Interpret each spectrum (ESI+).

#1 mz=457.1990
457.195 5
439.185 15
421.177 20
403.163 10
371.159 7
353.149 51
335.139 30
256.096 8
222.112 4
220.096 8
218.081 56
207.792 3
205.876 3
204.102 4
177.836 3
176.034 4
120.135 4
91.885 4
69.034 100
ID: Ion formula probably C24H29N2O7+. Retention 24.5 min.
Fragment ions: 457.195 precursor | 439.185 C24H27N2O6+ (H2O lost) | 421.177 C24H25N2O5+ (2 H2O lost) | 403.163 C24H23N2O4+ (3 H2O lost) | 371.159 C20H23N2O5+ (C4H6O2 lost) | 353.149 C20H21N2O4+ | 335.139 C20H19N2O3+ | 256.096 C15H14NO3+ | 222.112 C12H16NO3+ | 220.096 C12H14NO3+ | 218.081 C12H12NO3+ | 176.034 C9H6NO3+ | 69.034 C4H5O+

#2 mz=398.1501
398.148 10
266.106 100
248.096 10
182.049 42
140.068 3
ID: [M+H]+ of C16H23N5O5S, probably 2-Methylthioribosyl-trans-zeatin, CSc1nc(NCC=C(C)CO)c2ncn(C3OC(CO)C(O)C3O)c2n1. Retention 25.6 min.
Possible structures for C16H23N5O5S [M+H]+ (probability): 2-Methylthioribosyl-trans-zeatin, CSc1nc(NCC=C(C)CO)c2ncn(C3OC(CO)C(O)C3O)c2n1 (0.71) | something else (0.29)
Fragment ions: 398.148 precursor | 266.106 C11H16N5OS+ (*n1cnc2c(NCC=C(C)CO)nc(SC)nc21)

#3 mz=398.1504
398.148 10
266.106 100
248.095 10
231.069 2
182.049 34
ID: [M+H]+ of C16H23N5O5S, probably 2-Methylthioribosyl-trans-zeatin, CSc1nc(NCC=C(C)CO)c2ncn(C3OC(CO)C(O)C3O)c2n1. Retention 26.0 min.
Possible structures for C16H23N5O5S [M+H]+ (probability): 2-Methylthioribosyl-trans-zeatin, CSc1nc(NCC=C(C)CO)c2ncn(C3OC(CO)C(O)C3O)c2n1 (0.71) | something else (0.29)
Fragment ions: 398.148 precursor | 266.106 C11H16N5OS+ (*n1cnc2c(NCC=C(C)CO)nc(SC)nc21)

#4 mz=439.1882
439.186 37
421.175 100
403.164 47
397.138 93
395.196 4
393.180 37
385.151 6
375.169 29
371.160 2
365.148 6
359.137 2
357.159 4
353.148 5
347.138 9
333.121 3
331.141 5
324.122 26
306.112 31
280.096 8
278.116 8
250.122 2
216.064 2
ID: Ion formula probably C24H27N2O6+. Retention 26.1 min.
Fragment ions: 439.186 precursor | 421.175 C24H25N2O5+ (H2O lost) | 403.164 C24H23N2O4+ (2 H2O lost) | 397.138 C21H21N2O6+ (C3H6 lost) | 393.180 C23H25N2O4+ (CH2O2 lost) | 375.169 C23H23N2O3+ (CH2O2 + H2O lost) | 365.148 C21H21N2O4+ (C3H6O2 lost) | 357.159 C23H21N2O2+ (CH6O4 lost) | 353.148 C20H21N2O4+ (C4H6O2 lost) | 347.138 C21H19N2O3+ (C3H8O3 lost) | 324.122 C19H18NO4+ | 306.112 C19H16NO3+ | 280.096 C17H14NO3+ | 278.116 C18H16NO2+

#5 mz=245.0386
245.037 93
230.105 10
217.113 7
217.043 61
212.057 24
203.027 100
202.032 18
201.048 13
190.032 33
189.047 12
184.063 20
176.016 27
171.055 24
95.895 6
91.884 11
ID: Ion C12H9N2O2S+, likely [M+H]+ of C12H8N2O2S; structure open. Retention 26.7 min.
Fragment ions: 245.037 precursor | 217.043 C11H9N2OS+ (CO lost) | 203.027 C10H7N2OS+ (C2H2O lost) | 202.032 C11H8NOS+ (HNCO lost) | 201.048 C11H9N2S+ (CO2 lost) | 190.032 C10H8NOS+ (C2HNO lost) | 189.047 C10H9N2S+ (C2O2 lost) | 176.016 C9H6NOS+ (C3H3NO lost) | 171.055 C10H7N2O+ (C2H2OS lost)

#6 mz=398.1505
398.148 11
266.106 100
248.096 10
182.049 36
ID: [M+H]+ of C16H23N5O5S, probably 2-Methylthioribosyl-trans-zeatin, CSc1nc(NCC=C(C)CO)c2ncn(C3OC(CO)C(O)C3O)c2n1. Retention 26.9 min.
Possible structures for C16H23N5O5S [M+H]+ (probability): 2-Methylthioribosyl-trans-zeatin, CSc1nc(NCC=C(C)CO)c2ncn(C3OC(CO)C(O)C3O)c2n1 (0.71) | something else (0.29)
Fragment ions: 398.148 precursor | 266.106 C11H16N5OS+ (*n1cnc2c(NCC=C(C)CO)nc(SC)nc21)

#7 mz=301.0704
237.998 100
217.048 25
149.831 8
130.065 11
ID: The ion is C16H13O6+. A better scan would help confirm this. Much of the strong signal is not assigned to this ion. Retention 27.1 min.

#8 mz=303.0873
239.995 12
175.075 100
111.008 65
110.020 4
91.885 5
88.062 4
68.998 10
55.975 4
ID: Ion formula probably C16H15O6+. Retention 27.2 min.
Fragment ions: 175.075 C11H11O2+ | 111.008 C5H3O3+ | 68.998 C3HO2+

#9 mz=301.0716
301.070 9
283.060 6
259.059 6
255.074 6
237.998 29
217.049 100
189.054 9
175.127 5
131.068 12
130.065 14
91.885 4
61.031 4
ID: The ion is C16H13O6+. A better scan would help confirm this. Retention 27.8 min.
Fragment ions: 301.070 precursor | 283.060 C16H11O5+ (H2O lost) | 259.059 C14H11O5+ (C2H2O lost) | 217.049 C12H9O4+ (C4H4O2 lost) | 189.054 C11H9O3+

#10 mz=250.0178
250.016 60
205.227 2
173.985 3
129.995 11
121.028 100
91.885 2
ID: Ion formula probably C11H8NO4S+. Retention 28.0 min.
Fragment ions: 250.016 precursor | 129.995 C4H4NO2S+ | 121.028 C7H5O2+

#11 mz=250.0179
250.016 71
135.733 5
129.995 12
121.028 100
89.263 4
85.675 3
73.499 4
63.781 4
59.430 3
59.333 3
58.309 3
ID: Ion C11H8NO4S+, likely [M+H]+ of C11H7NO4S; structure open. Retention 28.1 min.
Possible structures for C11H7NO4S [M+H]+ (probability): O=C(O)c1csc(C(=O)c2ccc(O)cc2)n1 (in silico) (0.08) | O=C(O)c1csc(C(=O)c2ccccc2O)n1 (in silico) (0.04) | something else (0.88)
Fragment ions: 250.016 precursor | 129.995 C4H4NO2S+ | 121.028 C7H5O2+

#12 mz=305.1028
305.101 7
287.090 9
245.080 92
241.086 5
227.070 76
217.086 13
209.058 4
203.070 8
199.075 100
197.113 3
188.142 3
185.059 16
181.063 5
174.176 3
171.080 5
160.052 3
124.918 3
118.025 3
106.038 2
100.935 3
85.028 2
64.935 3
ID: Ion C16H17O6+, likely [M+H]+ of C16H16O6; structure open. Retention 28.2 min.
Possible structures for C16H16O6 [M+H]+ (probability): CC1(O)OC(CC(=O)O)CC2=Cc3cccc(O)c3C(=O)C21 (0.10) | something else (0.90)
Fragment ions: 305.101 precursor | 287.090 C16H15O5+ (H2O lost) | 245.080 C14H13O4+ (C2H4O2 lost) | 241.086 C15H13O3+ (CH2O2 + H2O lost) | 227.070 C14H11O3+ (C2H6O3 lost) | 217.086 C13H13O3+ (C3H4O3 lost) | 209.058 C14H9O2+ (C2H8O4 lost) | 203.070 C12H11O3+ | 199.075 C13H11O2+ | 185.059 C12H9O2+ | 181.063 C13H9O+ | 171.080 C12H11O+

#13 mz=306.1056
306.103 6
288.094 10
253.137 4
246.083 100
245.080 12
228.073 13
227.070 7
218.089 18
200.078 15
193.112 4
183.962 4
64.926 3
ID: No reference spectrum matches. No confident formula. Mass differences fit H2O to 288.094, C2H4O2 to 246.083. Retention 28.8 min.

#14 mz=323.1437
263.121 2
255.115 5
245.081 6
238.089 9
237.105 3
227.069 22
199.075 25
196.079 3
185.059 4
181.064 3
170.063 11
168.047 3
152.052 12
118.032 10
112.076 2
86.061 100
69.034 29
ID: Ion C16H23N2O3S+, likely [M+H]+ of C16H22N2O3S; structure open. Retention 29.0 min.
Fragment ions: 255.115 C12H19N2O2S+ (C4H4O lost) | 238.089 C12H16NO2S+ (C4H7NO lost) | 199.075 C13H11O2+ | 170.063 C8H12NOS+ | 152.052 C8H10NS+ | 118.032 C4H8NOS+ | 86.061 C4H8NO+ | 69.034 C4H5O+

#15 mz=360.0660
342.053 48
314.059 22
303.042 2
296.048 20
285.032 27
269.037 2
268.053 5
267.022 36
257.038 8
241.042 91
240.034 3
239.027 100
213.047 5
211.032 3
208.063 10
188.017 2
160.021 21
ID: [M+H]+ of C16H13N3O5S, probably Indolokine A8, O=C(O)CNC(=O)C1=NC(C(=O)O)=C(c2c[nH]c3ccccc23)SC1. Likely class: Carboxylic acids and derivatives. Retention 29.1 min.
Possible structures for C16H13N3O5S [M+H]+ (probability): Indolokine A8, O=C(O)CNC(=O)C1=NC(C(=O)O)=C(c2c[nH]c3ccccc23)SC1 (0.74) | something else (0.26)
Fragment ions: 342.053 C16H12N3O4S+ (H2O lost) | 314.059 C15H12N3O3S+ (CH2O2 lost) | 296.048 C15H10N3O2S+ (CH2O2 + H2O lost) | 285.032 C14H9N2O3S+ (*C(=O)C1=NC(C(=O)O)=C(c2c[nH]c3ccccc23)SC1) | 268.053 C14H10N3OS+ (C2H4O4 lost) | 257.038 C13H9N2O2S+ (*C1=NC(C(=O)O)=C(c2c[nH]c3ccccc23)SC1) | 241.042 C13H9N2OS+ | 239.027 C13H7N2OS+ | 213.047 C12H9N2S+ | 160.021 C9H6NS+

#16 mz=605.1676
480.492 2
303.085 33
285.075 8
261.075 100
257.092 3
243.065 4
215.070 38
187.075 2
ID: Ion formula probably C32H29O12+. Retention 29.5 min.
Fragment ions: 303.085 C16H15O6+ | 285.075 C16H13O5+ | 261.075 C14H13O5+ | 215.070 C13H11O3+

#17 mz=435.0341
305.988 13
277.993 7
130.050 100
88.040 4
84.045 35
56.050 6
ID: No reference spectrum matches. No confident formula. Mass differences fit C5H7NO3 to 305.988. Low-mass fragments fit 130.050 C5H8NO3+, 84.045 C4H6NO+, 56.050 C3H6N+. Retention 29.7 min.

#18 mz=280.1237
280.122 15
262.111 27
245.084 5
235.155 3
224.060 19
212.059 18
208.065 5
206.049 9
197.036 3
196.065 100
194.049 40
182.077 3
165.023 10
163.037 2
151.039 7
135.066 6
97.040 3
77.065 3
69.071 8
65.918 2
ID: Ion formula probably C12H18N5OS+. Retention 30.5 min.
Possible structures for C12H17N5OS [M+H]+ (probability): CSc1nc(N(C)CC=C(C)CO)c2[nH]cnc2n1 (in silico) (0.17) | something else (0.83)
Fragment ions: 280.122 precursor | 262.111 C12H16N5S+ (H2O lost) | 245.084 C12H13N4S+ (H2O + NH3 lost) | 224.060 C8H10N5OS+ (C4H8 lost) | 212.059 C7H10N5OS+ (C5H8 lost) | 208.065 C8H10N5S+ (C4H8O lost) | 206.049 C8H8N5S+ (C4H10O lost) | 196.065 C7H10N5S+ (C5H8O lost) | 194.049 C7H8N5S+ (C5H10O lost) | 165.023 C6H5N4S+ | 135.066 C6H7N4+ | 69.071 C5H9+

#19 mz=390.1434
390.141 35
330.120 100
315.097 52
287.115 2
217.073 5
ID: Ion C20H21N3NaO4+, likely [M+Na]+ of C20H21N3O4; structure open. Another ion of the same compound would help confirm this. Retention 30.9 min.
Fragment ions: 390.141 precursor | 330.120 C18H17N3NaO2+ (C2H4O2 lost) | 315.097 C19H16NaO3+ (CH5N3O lost) | 217.073 C13H10N2Na+

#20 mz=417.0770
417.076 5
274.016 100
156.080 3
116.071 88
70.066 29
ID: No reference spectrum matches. Formula candidates: C19H17N2O7S+, score 0.17. Low-mass fragments fit 116.071 C5H10NO2+, 70.066 C4H8N+. Retention 31.1 min.

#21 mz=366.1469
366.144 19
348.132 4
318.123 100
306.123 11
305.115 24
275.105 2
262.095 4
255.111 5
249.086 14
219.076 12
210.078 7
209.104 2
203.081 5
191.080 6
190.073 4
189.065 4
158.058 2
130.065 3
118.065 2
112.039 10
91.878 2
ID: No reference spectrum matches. Formula candidates: C20H20N3O4+, score 0.20. Mass differences fit C2H4O2 to 306.123. Low-mass fragments fit 112.039 C5H6NO2+. Retention 31.5 min.

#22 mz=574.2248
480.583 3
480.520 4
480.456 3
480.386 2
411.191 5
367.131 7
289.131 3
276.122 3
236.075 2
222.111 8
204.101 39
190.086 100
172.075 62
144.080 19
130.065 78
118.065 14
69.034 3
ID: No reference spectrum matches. Formula candidates: C36H32NO6+, score 0.15. Low-mass fragments fit 130.065 C9H8N+, 118.065 C8H8N+. Retention 31.6 min.

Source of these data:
Source: Streptomyces coelicolor
Instrument: Diones UltiMate 3000
Preparation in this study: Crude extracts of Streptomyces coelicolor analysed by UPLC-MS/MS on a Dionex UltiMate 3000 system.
Title: Streptomyces data August 2019
